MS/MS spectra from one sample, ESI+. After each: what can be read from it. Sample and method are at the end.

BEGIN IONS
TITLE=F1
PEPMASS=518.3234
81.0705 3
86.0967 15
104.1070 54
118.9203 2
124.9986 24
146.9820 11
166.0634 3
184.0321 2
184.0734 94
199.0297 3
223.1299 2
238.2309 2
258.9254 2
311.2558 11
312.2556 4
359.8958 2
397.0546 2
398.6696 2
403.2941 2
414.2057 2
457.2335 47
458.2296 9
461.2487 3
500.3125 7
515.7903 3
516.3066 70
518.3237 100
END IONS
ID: Ion C26H49NO7P+, likely [M+H]+ of C26H48NO7P; structure open. RT 400 s.
Peak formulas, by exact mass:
  518.3237: precursor
  500.3125: C26H47NO6P+
  184.0734: C5H15NO4P+
  124.9986: C2H6O4P+
  104.1070: C5H14NO+
  86.0967: C5H12N+

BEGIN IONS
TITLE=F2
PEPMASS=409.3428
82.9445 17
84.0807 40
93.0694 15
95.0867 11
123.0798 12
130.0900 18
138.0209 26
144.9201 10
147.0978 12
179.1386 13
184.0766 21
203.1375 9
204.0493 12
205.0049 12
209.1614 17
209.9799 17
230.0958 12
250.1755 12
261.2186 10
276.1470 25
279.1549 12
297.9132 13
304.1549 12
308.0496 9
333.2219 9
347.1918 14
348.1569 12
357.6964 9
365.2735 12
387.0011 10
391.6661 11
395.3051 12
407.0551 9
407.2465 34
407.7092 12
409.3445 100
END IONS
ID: Small ions: 123.0798 C8H11O+, 93.0694 C7H9+, 84.0807 C5H10N+. Possible markers: 84.0807 (lysine or pipecolate immonium). No formula scored well. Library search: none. RT 409 s.

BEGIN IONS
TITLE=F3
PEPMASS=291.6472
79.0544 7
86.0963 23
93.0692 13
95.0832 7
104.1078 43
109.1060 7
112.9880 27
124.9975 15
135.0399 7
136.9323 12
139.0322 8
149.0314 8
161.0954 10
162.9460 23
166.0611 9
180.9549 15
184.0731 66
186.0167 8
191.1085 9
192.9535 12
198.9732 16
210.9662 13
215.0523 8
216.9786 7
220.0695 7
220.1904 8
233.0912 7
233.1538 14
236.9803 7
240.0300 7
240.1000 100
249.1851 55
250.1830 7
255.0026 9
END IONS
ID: Small ions: 86.0963 C5H12N+, 79.0544 C6H7+. No formula scored well. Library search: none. RT 415 s.

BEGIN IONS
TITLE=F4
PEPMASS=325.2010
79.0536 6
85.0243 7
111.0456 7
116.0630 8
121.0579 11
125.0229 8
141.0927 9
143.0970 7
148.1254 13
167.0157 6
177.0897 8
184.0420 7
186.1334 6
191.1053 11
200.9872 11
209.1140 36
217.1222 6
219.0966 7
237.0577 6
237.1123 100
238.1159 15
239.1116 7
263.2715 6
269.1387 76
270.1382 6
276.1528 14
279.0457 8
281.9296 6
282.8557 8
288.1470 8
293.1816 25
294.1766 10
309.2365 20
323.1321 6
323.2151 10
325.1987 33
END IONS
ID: Best ion formula, uncertain: C18H29O5+. This scan alone may not settle the call. RT 408 s.

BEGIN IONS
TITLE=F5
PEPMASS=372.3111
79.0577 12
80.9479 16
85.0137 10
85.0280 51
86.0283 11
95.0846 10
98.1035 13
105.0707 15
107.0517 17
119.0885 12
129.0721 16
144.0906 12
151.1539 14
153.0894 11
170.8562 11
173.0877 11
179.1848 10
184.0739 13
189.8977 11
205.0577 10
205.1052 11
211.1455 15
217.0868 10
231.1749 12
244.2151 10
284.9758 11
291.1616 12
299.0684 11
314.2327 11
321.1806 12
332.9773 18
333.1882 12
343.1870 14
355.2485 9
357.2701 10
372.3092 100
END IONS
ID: Best ion formula, uncertain: C21H42NO4+. This scan alone may not settle the call. Some main peaks are unassigned, so the spectrum may be mixed. RT 409 s.

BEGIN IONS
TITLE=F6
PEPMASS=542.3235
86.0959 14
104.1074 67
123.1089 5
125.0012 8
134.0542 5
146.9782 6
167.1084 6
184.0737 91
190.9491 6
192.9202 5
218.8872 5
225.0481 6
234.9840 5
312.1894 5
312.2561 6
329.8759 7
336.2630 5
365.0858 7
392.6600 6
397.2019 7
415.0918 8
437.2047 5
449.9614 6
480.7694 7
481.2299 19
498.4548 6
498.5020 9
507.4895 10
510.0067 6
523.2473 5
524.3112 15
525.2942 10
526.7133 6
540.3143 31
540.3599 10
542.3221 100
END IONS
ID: Ion formula C28H49NO7P+; adduct and structure open. RT 400 s.

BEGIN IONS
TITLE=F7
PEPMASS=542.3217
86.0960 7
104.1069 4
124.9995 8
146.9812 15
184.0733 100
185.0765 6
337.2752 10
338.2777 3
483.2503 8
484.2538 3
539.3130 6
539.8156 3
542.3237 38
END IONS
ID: Best ion formula, uncertain: C26H50NNaO7P+. Class: Glycerophospholipids. RT 413 s.
Peak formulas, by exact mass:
  337.2752: C24H35N+•
  146.9812: C2H5NaO4P+
  86.0960: C5H12N+

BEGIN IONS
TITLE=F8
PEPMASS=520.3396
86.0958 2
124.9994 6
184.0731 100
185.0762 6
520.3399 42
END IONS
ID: Ion C26H51NO7P+, likely [M+H]+ of C26H50NO7P; structure open. Class: Glycerophospholipids. RT 414 s.
Peak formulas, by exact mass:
  520.3399: precursor
  184.0731: C5H15NO4P+
  124.9994: C2H6O4P+

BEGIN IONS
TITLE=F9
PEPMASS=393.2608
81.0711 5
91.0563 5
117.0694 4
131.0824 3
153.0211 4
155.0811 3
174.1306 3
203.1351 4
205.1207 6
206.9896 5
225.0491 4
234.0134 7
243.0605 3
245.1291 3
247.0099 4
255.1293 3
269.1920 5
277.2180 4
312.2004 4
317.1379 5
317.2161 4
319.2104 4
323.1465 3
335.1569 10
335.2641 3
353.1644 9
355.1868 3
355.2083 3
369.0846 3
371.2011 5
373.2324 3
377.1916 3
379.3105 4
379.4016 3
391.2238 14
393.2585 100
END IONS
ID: Best ion formula, uncertain: C21H38NaO5+. This ion alone may not settle the call. RT 404 s.

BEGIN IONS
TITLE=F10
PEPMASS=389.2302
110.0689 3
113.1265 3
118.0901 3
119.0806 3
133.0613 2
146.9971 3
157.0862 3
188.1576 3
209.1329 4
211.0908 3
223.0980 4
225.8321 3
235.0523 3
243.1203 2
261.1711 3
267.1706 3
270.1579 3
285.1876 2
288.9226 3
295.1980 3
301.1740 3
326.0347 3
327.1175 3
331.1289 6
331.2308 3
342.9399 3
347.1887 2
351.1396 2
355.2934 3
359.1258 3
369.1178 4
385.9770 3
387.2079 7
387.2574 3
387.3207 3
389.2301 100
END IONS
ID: Best ion formula, uncertain: C21H34NaO5+. This scan alone may not settle the call. RT 408 s.

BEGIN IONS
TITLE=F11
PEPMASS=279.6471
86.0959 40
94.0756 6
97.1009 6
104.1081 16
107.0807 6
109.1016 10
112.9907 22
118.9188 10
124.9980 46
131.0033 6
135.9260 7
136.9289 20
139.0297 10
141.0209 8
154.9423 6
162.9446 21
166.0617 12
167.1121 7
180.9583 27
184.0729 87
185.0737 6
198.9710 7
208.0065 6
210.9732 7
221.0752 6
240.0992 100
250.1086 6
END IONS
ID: No formula scored well. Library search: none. RT 413 s.

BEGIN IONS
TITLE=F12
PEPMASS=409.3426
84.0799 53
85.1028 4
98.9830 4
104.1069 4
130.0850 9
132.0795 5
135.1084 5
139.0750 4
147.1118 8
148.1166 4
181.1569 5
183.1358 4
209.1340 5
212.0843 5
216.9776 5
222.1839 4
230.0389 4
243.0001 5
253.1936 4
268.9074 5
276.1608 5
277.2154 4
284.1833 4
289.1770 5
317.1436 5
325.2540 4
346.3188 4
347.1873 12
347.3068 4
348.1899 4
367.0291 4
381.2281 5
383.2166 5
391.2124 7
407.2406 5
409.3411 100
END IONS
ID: Ion C24H45N2O3+, likely [M+H]+ of C24H44N2O3; structure open. RT 408 s.
Peak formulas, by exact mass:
  409.3411: precursor
  277.2154: C18H29O2+
  222.1839: C14H24NO+
  147.1118: C6H15N2O2+
  139.0750: C8H11O2+
  132.0795: C9H10N+
  130.0850: C6H12NO2+
  104.1069: C5H14NO+
  84.0799: C5H10N+

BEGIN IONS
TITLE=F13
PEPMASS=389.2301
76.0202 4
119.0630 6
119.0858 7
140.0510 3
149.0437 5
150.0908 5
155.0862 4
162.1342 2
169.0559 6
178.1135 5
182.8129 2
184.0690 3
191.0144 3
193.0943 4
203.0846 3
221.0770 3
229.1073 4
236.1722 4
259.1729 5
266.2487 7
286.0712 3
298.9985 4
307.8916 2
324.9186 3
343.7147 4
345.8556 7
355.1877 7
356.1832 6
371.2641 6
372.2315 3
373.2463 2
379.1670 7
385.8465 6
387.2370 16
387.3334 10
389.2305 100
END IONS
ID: Best ion formula, uncertain: C21H34NaO5+. This scan alone may not settle the call. RT 406 s.

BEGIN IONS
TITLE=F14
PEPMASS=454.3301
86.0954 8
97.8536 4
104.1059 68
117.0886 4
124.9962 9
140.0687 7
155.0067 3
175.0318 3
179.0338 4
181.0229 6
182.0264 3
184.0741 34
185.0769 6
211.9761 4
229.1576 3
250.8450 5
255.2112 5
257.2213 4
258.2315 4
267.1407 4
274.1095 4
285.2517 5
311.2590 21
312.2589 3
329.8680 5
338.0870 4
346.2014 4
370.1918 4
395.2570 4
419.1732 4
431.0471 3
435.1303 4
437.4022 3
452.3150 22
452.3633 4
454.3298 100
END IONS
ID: Best ion formula, uncertain: C22H49NO6P+. This scan alone may not settle the call. RT 399 s.

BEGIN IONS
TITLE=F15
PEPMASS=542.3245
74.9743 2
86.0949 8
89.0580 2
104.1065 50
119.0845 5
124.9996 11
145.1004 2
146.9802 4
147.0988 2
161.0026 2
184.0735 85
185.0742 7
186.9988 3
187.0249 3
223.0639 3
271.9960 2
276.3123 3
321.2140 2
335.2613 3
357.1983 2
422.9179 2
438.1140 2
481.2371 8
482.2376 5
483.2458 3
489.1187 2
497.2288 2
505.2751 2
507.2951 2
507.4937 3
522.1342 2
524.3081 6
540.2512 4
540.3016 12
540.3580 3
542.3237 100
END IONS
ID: Tentatively the lipid LPC 20:5 (C28H48NO7P, [M+H]+). This scan alone may not settle the call. RT 399 s.
Peak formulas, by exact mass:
  542.3237: precursor
  184.0735: C5H15NO4P+
  124.9996: C2H6O4P+
  119.0845: C9H11+
  104.1065: C5H14NO+

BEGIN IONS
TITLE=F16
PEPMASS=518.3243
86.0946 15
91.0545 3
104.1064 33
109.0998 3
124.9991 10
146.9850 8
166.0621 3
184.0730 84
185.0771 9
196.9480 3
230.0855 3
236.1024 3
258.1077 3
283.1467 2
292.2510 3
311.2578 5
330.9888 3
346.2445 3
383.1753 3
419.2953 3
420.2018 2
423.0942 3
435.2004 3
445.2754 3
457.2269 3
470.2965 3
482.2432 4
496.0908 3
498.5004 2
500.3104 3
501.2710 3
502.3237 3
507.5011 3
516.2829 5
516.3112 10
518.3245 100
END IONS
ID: Ion C26H49NO7P+, likely [M+H]+ of C26H48NO7P; structure open. Class: Glycerophospholipids. RT 397 s.
Peak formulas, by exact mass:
  518.3245: precursor
  311.2578: C19H35O3+
  184.0730: C5H15NO4P+
  124.9991: C2H6O4P+
  104.1064: C5H14NO+

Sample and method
Species: Homo sapiens
Instrument: maXis 4G
Preparation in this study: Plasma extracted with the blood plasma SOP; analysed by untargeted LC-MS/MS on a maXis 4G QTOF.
Material: blood plasma
Clinical group: healthy
Dataset: Nobel twin study blood plasma
MassIVE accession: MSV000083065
